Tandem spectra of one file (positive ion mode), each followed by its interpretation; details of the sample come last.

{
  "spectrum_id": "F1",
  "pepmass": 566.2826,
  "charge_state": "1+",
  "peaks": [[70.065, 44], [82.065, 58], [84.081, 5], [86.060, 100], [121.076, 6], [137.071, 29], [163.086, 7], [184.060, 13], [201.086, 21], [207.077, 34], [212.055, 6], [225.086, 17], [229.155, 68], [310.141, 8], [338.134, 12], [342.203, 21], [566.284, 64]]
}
Small ions: 137.071 C7H9N2O+, 121.076 C7H9N2+, 86.060 C4H8NO+, 84.081 C5H10N+, 82.065 C5H8N+, 70.065 C4H8N+. Formula: undetermined. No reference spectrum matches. Elutes at 2.5 min.

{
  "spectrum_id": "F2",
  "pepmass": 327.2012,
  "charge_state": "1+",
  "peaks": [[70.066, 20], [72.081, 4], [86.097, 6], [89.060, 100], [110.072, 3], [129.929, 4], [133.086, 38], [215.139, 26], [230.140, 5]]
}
Small ions: 133.086 C6H13O3+, 89.060 C4H9O2+, 86.097 C5H12N+, 70.066 C4H8N+. Formula: undetermined. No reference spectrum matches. Elutes at 2.2 min.

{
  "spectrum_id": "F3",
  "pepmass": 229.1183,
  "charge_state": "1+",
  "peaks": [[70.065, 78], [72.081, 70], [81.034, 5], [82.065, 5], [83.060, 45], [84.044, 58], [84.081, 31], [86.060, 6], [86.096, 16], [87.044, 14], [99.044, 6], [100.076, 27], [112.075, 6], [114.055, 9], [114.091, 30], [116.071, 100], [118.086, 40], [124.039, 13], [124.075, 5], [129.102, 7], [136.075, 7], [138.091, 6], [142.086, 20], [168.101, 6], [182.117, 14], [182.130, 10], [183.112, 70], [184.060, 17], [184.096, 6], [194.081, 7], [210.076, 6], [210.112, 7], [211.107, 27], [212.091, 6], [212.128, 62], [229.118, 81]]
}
[M+H]+ of C10H16N2O4; a weak lead is Pyroglutamylvaline, CC(C)C(NC(=O)C1CCC(=O)N1)C(=O)O or something close to it. Likely class: Carboxylic acids and derivatives. Elutes at 0.4 min.
Peaks: 229.118 = C10H17N2O4+ (precursor) | 212.091 = C10H14NO4+ | 211.107 = C10H15N2O3+ | 194.081 = C10H12NO3+ | 184.060 = C8H10NO4+ | 183.112 = C9H15N2O2+ | 168.101 = C9H14NO2+ | 142.086 = C7H12NO2+ | 138.091 = C8H12NO+ | 136.075 = C8H10NO+ | 129.102 = C6H13N2O+ | 124.075 = C7H10NO+ | 124.039 = C6H6NO2+ | 118.086 = C5H12NO2+ | 116.071 = C5H10NO2+ | 114.091 = C6H12NO+ | 114.055 = C5H8NO2+ | 112.075 = C6H10NO+ | 100.076 = C5H10NO+ | 99.044 = C5H7O2+ | 87.044 = C4H7O2+ | 86.096 = C5H12N+ | 86.060 = C4H8NO+ | 84.081 = C5H10N+ | 84.044 = C4H6NO+ | 83.060 = C4H7N2+ | 82.065 = C5H8N+ | 81.034 = C5H5O+ | 72.081 = C4H10N+ | 70.065 = C4H8N+

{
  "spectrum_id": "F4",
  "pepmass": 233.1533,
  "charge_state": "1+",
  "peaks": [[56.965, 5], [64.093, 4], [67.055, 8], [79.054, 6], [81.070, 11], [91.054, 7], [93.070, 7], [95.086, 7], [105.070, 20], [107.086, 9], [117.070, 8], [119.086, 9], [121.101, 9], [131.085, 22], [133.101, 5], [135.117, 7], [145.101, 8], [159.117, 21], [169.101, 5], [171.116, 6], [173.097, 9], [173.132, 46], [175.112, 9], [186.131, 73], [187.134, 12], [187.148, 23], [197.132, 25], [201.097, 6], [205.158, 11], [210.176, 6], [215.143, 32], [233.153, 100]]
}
The ion is C15H21O2+. Elutes at 3.8 min.
Peaks: 233.153 = C15H21O2+ (precursor) | 215.143 = C15H19O+ | 205.158 = C14H21O+ | 197.132 = C15H17+ | 187.148 = C14H19+ | 175.112 = C12H15O+ | 173.132 = C13H17+ | 173.097 = C12H13O+ | 171.116 = C13H15+ | 169.101 = C13H13+ | 159.117 = C12H15+ | 145.101 = C11H13+ | 135.117 = C10H15+ | 133.101 = C10H13+ | 131.085 = C10H11+ | 121.101 = C9H13+ | 119.086 = C9H11+ | 117.070 = C9H9+ | 107.086 = C8H11+ | 105.070 = C8H9+ | 95.086 = C7H11+ | 93.070 = C7H9+ | 91.054 = C7H7+ | 81.070 = C6H9+ | 79.054 = C6H7+ | 67.055 = C5H7+

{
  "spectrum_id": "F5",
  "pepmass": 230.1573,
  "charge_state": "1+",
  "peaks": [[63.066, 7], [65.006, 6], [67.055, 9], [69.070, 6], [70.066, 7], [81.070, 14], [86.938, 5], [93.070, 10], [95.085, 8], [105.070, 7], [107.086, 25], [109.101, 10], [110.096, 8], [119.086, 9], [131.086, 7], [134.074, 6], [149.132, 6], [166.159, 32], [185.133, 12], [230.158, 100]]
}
Likely formula C12H23NOS ([M+H]+, ion C12H24NOS+). Elutes at 4.3 min.
Peaks: 230.158 = C12H24NOS+ (precursor) | 166.159 = C11H20N+ | 149.132 = C11H17+ | 119.086 = C9H11+ | 110.096 = C7H12N+ | 109.101 = C8H13+ | 107.086 = C8H11+ | 105.070 = C8H9+ | 95.085 = C7H11+ | 93.070 = C7H9+ | 81.070 = C6H9+ | 70.066 = C4H8N+ | 69.070 = C5H9+ | 67.055 = C5H7+ | 65.006 = CH5OS+

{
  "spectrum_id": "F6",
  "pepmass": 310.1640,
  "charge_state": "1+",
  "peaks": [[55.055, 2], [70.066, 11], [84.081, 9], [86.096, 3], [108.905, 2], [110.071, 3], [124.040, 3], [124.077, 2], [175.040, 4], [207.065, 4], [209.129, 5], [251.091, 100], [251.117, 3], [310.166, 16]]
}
Likely Sinapine, COc1cc(C=CC(=O)OCC[N+](C)(C)C)cc(OC)c1O or a close isomer (C16H24NO5, [M]+). A better scan would help confirm this. Elutes at 2.5 min.
Structure candidates for C16H24NO5 [M]+, most likely first: Sinapine, COc1cc(C=CC(=O)OCC[N+](C)(C)C)cc(OC)c1O 28% | COc1cc(C=CC(=O)OCC(O)C[N+](C)(C)C)ccc1O (in silico) 3% | not listed 69%
Peaks: 310.166 = C16H24NO5+ (precursor) | 251.091 = C13H15O5+ | 207.065 = C11H11O4+ | 84.081 = C5H10N+ | 70.066 = C4H8N+

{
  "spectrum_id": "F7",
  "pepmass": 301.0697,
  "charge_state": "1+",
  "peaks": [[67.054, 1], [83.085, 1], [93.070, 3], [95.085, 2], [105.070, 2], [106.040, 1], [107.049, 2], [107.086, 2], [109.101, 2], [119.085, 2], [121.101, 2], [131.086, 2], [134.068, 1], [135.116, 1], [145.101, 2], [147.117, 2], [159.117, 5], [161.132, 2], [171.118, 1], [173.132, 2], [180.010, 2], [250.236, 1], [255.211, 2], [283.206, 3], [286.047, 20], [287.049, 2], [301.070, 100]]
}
Tentative composition C16H13O6+. Elutes at 4.3 min.

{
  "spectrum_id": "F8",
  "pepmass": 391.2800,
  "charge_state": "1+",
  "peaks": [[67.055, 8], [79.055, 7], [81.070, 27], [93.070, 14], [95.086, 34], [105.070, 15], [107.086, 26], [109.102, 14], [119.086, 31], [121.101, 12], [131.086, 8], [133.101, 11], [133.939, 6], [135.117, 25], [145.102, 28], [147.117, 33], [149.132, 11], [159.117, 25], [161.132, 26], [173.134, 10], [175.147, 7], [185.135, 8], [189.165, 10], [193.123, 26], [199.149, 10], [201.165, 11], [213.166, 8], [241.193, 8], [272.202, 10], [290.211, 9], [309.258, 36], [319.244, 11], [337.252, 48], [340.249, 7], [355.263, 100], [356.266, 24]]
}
Small ions: 161.132 C12H17+, 159.117 C12H15+, 149.132 C11H17+, 147.117 C11H15+, 135.117 C10H15+, 133.101 C10H13+, 131.086 C10H11+, 121.101 C9H13+, 119.086 C9H11+, 109.102 C8H13+, 107.086 C8H11+, 105.070 C8H9+, 95.086 C7H11+, 93.070 C7H9+, 81.070 C6H9+, 79.055 C6H7+, 67.055 C5H7+. Formula: undetermined. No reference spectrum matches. Elutes at 4.3 min.

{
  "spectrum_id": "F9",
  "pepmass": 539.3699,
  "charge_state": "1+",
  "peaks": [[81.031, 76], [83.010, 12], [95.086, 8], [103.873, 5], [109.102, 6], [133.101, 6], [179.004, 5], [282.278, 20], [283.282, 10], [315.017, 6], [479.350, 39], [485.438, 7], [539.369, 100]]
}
Tentative composition C32H52NaO5+. Elutes at 8.0 min.
Peaks: 539.369 = C32H52NaO5+ (precursor) | 479.350 = C30H48NaO3+ | 133.101 = C10H13+ | 109.102 = C8H13+ | 95.086 = C7H11+ | 83.010 = C2H4NaO2+ | 81.031 = C3H6NaO+

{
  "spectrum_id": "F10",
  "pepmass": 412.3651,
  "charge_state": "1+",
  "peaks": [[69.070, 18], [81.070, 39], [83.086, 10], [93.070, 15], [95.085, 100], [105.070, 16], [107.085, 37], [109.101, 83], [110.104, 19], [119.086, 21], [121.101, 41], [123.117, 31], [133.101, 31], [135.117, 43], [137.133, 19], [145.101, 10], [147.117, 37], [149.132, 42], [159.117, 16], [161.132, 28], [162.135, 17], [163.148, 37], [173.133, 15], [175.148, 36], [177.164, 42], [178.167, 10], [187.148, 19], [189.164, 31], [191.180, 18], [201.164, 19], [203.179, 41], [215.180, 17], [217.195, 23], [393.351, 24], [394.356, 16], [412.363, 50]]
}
The ion is C29H47O+. What was isolated is the M+1 isotope of that ion. Elutes at 8.1 min.

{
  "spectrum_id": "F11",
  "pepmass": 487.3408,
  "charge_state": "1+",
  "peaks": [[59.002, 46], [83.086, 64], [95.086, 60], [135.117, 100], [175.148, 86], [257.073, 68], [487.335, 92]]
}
Tentative composition C30H47O5+. Elutes at 6.0 min.
Peaks: 175.148 = C13H19+ | 135.117 = C10H15+ | 95.086 = C7H11+ | 83.086 = C6H11+

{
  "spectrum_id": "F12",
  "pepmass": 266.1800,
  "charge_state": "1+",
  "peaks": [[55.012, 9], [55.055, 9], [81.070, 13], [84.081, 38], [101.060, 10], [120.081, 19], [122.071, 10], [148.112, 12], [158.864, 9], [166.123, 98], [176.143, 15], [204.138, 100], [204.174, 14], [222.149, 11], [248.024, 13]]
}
Small ions: 55.055 C4H7+. Formula: undetermined. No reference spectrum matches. Elutes at 2.3 min.

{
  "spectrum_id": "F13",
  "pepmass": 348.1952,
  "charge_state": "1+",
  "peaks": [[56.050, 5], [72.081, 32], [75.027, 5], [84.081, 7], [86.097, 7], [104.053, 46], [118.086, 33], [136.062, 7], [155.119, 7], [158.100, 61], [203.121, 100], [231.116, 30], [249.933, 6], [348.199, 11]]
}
[M+H]+ of C15H29N3O4S; a weak lead is Met-Val-Val, CSCCC(N)C(=O)NC(C(=O)NC(C(=O)O)C(C)C)C(C)C or something close to it. Likely class: Carboxylic acids and derivatives. Elutes at 2.3 min.
Structure candidates for C15H29N3O4S [M+H]+, most likely first: Met-Val-Val, CSCCC(N)C(=O)NC(C(=O)NC(C(=O)O)C(C)C)C(C)C 62% | not listed 38%
Peaks: 348.199 = C15H30N3O4S+ (precursor) | 231.116 = C10H19N2O2S+ | 203.121 = C9H19N2OS+ | 158.100 = C8H16NS+ | 155.119 = C8H15N2O+ | 118.086 = C5H12NO2+ | 104.053 = C4H10NS+ | 86.097 = C5H12N+ | 84.081 = C5H10N+ | 75.027 = C3H7S+ | 72.081 = C4H10N+ | 56.050 = C3H6N+

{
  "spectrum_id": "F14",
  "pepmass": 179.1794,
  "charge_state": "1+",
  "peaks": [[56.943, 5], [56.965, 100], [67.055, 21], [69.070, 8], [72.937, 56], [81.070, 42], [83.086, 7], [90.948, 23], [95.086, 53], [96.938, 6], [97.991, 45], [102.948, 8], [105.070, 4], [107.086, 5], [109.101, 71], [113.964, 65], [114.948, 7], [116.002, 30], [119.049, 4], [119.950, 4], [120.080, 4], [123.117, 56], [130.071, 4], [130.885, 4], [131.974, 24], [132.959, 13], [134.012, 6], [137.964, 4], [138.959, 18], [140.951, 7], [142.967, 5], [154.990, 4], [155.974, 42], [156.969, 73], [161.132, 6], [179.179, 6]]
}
The ion is C13H23+. A better scan would help confirm this. Much of the strong signal is not assigned to this ion. Elutes at 7.6 min.

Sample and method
Source: Mus musculus
Acquired on: Q Exactive
Preparation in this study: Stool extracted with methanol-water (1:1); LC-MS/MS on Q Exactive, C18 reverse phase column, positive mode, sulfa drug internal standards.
Strain: C57BL/6N
Treatment: MV
Time: surgery
Sleep: ad libitum
Extract: methanol-water (1:1)
Latitude and longitude as deposited: 42.06 N, 87.67 W
Material: stool
Method: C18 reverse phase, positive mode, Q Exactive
Project: ONR Primary - Stool
